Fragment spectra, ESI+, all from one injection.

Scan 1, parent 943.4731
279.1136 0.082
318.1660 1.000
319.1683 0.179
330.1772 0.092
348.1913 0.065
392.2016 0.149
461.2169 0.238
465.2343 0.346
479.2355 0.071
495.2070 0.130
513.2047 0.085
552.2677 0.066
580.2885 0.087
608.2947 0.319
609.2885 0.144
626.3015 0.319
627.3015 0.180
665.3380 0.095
Ion formula probably C45H67N8O12S+. Observed at 4.1 min.

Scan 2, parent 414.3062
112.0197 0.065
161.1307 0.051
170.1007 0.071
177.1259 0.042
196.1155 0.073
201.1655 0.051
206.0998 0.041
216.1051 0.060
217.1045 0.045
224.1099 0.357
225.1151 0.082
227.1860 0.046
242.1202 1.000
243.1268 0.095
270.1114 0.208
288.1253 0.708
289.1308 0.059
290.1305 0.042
Ion formula probably C26H40NO3+. Possibly formed in the source. Some main peaks are unassigned, so the spectrum may be mixed. Observed at 4.8 min.

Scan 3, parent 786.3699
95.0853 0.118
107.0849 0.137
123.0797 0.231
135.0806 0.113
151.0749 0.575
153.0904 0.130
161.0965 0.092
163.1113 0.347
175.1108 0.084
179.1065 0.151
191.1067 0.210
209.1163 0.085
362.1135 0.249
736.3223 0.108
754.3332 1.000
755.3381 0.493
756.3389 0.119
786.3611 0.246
[M+H]+ of C43H51N3O11; probably Rifaximin, COC1C=COC2(C)Oc3c(C)c(O)c4c(O)c(c5c(nc6cc(C)ccn65)c4c3C2=O)NC(=O)C(C)=CC=CC(C)C(O)C(C)C(O)C(C)C(OC(C)=O)C1C or a near isomer. Another ion of the same compound would help confirm this. Observed at 5.8 min.
Peak formulas, by exact mass: 95.0853 C7H11+; 107.0849 C8H11+; 123.0797 C8H11O+; 135.0806 C9H11O+; 151.0749 C9H11O2+; 153.0904 C9H13O2+; 161.0965 C11H13O+; 163.1113 C11H15O+; 175.1108 C12H15O+; 179.1065 C11H15O2+; 191.1067 C12H15O2+; 209.1163 C12H17O3+; 736.3223 C42H46N3O9+; 754.3332 C42H48N3O10+; 786.3611 C43H52N3O11+ (precursor)

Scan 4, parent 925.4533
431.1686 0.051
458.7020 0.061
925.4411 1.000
Ion formula probably C44H70NaO19+. This scan alone may not settle the call. Observed at 9.1 min.

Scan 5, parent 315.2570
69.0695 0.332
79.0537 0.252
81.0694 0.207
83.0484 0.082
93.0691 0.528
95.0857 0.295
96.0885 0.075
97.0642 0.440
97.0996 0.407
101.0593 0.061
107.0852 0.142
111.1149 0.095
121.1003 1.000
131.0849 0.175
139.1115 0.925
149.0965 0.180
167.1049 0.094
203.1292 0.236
Tentatively Dibutyl sebacate, CCCCOC(=O)CCCCCCCCC(=O)OCCCC (C18H34O4, [M+H]+). Observed at 8.1 min.
Chance of each structure for C18H34O4 [M+H]+: Dibutyl sebacate, CCCCOC(=O)CCCCCCCCC(=O)OCCCC (0.58); not listed (0.42)
Peak formulas, by exact mass: 69.0695 C5H9+; 79.0537 C6H7+; 81.0694 C6H9+; 83.0484 C5H7O+; 93.0691 C7H9+; 95.0857 C7H11+; 97.0642 C6H9O+; 97.0996 C7H13+; 101.0593 C5H9O2+; 107.0852 C8H11+; 111.1149 C8H15+; 121.1003 C9H13+; 131.0849 C10H11+; 139.1115 C9H15O+; 149.0965 C10H13O+; 167.1049 C10H15O2+

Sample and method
Source: Homo sapiens
Acquired on: maXis
Preparation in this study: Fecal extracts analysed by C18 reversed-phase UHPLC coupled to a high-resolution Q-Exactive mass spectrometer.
Material: feces
Clinical group: ulcerative colitis
Title: IBD Severity Part 2 Human Samples
MassIVE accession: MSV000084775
